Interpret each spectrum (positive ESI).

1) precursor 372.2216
(59.0499 14) C3H7O+, (73.0289 5) C3H5O2+, (79.1145 4), (87.0442 26) C4H7O2+, (89.0598 100) C4H9O2+, (90.9766 8), (91.0572 8), (101.0597 4) C5H9O2+, (103.0753 18) C5H11O2+, (123.1169 5) C9H15+, (131.0702 8) C6H11O3+, (133.0859 61) C6H13O3+, (134.0901 4), (147.1019 6) C7H15O3+, (177.1122 9) C8H17O4+, (202.1079 5) C9H16NO4+, (236.9078 5), (297.1925 6), (355.2329 8).
ID: Likely formula C15H30O9 ([M+NH4]+, ion C15H34NO9+). Class: Carboxylic acids and derivatives. A better scan would help confirm this. (p = 0.82). tR 120 s.
Candidates for C15H30O9 [M+NH4]+, with the chance of each: O=COCCOCCOCCOCCOCCOCCOCCO (in silico) (18%) | O=C(O)CCOCCOCCOCCOCCOCCOCCO (4%) | other (78%)

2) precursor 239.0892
(59.0497 11) C3H7O+, (73.0287 2) C3H5O2+, (84.9598 1), (87.0441 2) C4H7O2+, (89.0598 10) C4H9O2+, (105.0336 19) C7H5O+, (106.0366 1), (133.0861 4) C6H13O3+, (149.0597 2) C9H9O2+ (loss of CH7NaO3), (163.0756 18) C10H11O2+ (loss of H5NaO3), (164.0791 1), (195.1228 3), (239.0892 100) precursor.
ID: Tentatively Lactone G (AA-DEG), O=C1CCCCC(=O)OCCOCCO1 (C10H16O5, [M+Na]+). Another ion of the same compound would help confirm this. (p = 0.58). tR 125 s.

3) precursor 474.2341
(81.0702 20) C6H9+, (84.0810 13) C5H10N+, (87.0442 3), (89.0596 5) C4H9O2+, (99.0440 8) C5H7O2+, (102.0915 15) C5H12NO+, (115.0392 10) C5H7O3+, (123.1169 53) C9H15+, (124.1205 4), (133.0863 4), (159.0290 4) C6H7O5+, (159.0656 25) C7H11O4+, (203.0547 23) C8H11O6+, (216.1233 98) C10H18NO4+, (217.1269 10), (220.0816 3), (260.1127 100) C11H18NO6+, (261.1164 12), (286.1284 4) C13H20NO6+, (474.2333 50) precursor.
ID: Best ion formula, uncertain: C22H36NO10+. (p = 0.70). tR 122 s.

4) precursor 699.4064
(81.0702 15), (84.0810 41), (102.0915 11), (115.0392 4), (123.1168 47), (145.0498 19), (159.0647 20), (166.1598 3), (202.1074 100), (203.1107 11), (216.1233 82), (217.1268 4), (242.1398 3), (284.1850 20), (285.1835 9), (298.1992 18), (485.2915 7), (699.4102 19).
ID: Fragments with one fitting formula: 145.0498 C6H9O4+, 123.1168 C9H15+, 102.0915 C5H12NO+, 84.0810 C5H10N+, 81.0702 C6H9+. tR 121 s.

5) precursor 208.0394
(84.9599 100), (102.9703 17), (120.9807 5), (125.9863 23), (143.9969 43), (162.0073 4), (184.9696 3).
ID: Reads as calcium adduct ion (CaC7H10N3O2+). (p = 0.80). tR 120 s.

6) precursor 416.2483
(59.0496 16) C3H7O+, (73.0287 15) C3H5O2+, (74.0967 4), (87.0442 70) C4H7O2+, (88.0475 4), (89.0599 100) C4H9O2+, (103.0755 13) C5H11O2+, (111.0438 3), (131.0704 17) C6H11O3+, (133.0860 55) C6H13O3+, (147.1015 4) C7H15O3+, (175.0966 11) C8H15O4+, (177.1119 17) C8H17O4+, (339.2024 4) C15H31O8+ (loss of C2H7NO2), (351.2054 3).
ID: Likely formula C17H34O10 ([M+NH4]+, ion C17H38NO10+). (p = 0.74). tR 124 s.
Candidates for C17H34O10 [M+NH4]+, with the chance of each: COC(=O)COCCOCCOCCOCCOCCOCCOCCO (23%) | O=C(O)CCOCCOCCOCCOCCOCCOCCOCCO (20%) | other (57%)

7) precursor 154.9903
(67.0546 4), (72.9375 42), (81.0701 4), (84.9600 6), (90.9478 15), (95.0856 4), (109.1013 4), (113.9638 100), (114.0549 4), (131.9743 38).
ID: Likely inorganic or metal-containing ion. (p = 0.80). tR 123 s.

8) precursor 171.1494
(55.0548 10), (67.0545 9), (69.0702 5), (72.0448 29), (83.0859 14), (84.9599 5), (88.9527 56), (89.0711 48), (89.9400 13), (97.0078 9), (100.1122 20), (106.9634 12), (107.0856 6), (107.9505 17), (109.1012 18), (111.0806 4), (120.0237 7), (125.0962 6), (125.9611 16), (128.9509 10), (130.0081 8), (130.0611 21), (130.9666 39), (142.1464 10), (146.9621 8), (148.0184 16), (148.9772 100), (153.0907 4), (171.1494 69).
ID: Likely formula C9H18N2O ([M+H]+, ion C9H19N2O+). Much of the strong signal is not assigned to this ion. tR 122 s.

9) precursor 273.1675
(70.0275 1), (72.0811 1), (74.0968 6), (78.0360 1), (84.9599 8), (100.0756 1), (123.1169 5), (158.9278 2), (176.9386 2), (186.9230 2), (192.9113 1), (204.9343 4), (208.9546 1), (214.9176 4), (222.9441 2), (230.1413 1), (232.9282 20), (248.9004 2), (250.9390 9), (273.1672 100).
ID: Likely inorganic or metal-containing ion. (p = 0.80). tR 127 s.

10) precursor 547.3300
(87.0443 12) C4H7O2+, (89.0599 100) C4H9O2+ from *CCOCCO, (90.0630 3), (103.0391 11) C4H7O3+, (133.0860 57) C6H13O3+ from *CCOCCOCCO, (177.1121 8) C8H17O4+ from *CCOCCOCCOCCO.
ID: [M+H]+ of C24H50O13, probably dodecaethylene glycol, OCCOCCOCCOCCOCCOCCOCCOCCOCCOCCOCCOCCO. Class: Organooxygen compounds. (p = 0.84). tR 125 s.
Candidates for C24H50O13 [M+H]+, with the chance of each: dodecaethylene glycol, OCCOCCOCCOCCOCCOCCOCCOCCOCCOCCOCCOCCO (84%) | other (16%)

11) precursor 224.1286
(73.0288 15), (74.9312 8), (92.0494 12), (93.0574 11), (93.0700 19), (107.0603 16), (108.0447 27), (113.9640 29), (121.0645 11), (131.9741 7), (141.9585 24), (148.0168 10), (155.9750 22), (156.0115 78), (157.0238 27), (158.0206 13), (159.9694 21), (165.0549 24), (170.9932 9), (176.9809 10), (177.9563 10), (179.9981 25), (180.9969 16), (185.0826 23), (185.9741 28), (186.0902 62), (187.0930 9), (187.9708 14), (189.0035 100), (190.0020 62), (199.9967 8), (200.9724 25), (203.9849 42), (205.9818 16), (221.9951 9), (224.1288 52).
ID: Composition C12H18NO3+; not identified further. A better scan would help confirm this. Much of the strong signal is not assigned to this ion. tR 127 s.

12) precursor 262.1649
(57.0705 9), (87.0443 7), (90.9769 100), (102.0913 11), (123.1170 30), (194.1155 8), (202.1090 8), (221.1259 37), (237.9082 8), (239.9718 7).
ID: Best ion formula, uncertain: C12H24NO5+. A better scan would help confirm this. tR 126 s.

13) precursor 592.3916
(87.0441 11) C4H7O2+, (89.0599 100) C4H9O2+, (103.0394 5) C4H7O3+, (133.0861 65) C6H13O3+, (177.1120 14) C8H17O4+.
ID: Likely formula C26H54O13 ([M+NH4]+, ion C26H58NO13+). Class: Organooxygen compounds. (p = 0.75). tR 126 s.
Candidates for C26H54O13 [M+NH4]+, with the chance of each: CCOCCOCCOCCOCCOCCOCCOCCOCCOCCOCCOCCOCCO (43%) | OCCOCCOCCOCCOCCOCCCCOCCOCCOCCOCCOCCOCCO (5%) | other (52%)

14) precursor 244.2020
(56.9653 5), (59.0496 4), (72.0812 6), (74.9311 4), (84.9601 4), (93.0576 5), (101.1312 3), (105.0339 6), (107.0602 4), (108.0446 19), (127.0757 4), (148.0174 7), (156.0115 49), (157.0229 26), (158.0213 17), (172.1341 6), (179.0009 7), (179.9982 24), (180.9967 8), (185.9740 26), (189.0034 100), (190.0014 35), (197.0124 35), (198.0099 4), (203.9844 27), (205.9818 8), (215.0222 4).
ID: Fragments with one fitting formula: 172.1341 C9H18NO2+, 72.0812 C4H10N+. tR 128 s.

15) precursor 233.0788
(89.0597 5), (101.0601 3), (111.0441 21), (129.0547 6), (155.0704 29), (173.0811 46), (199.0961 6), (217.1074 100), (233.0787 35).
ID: Composition C11H14NaO4+; not identified further. Another ion of the same compound would help confirm this. tR 127 s.

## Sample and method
Acquired on: Q Exactive
Method: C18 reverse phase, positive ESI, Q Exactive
Run type: blank
Keywords: SEED, untargeted metabolomics, fecal
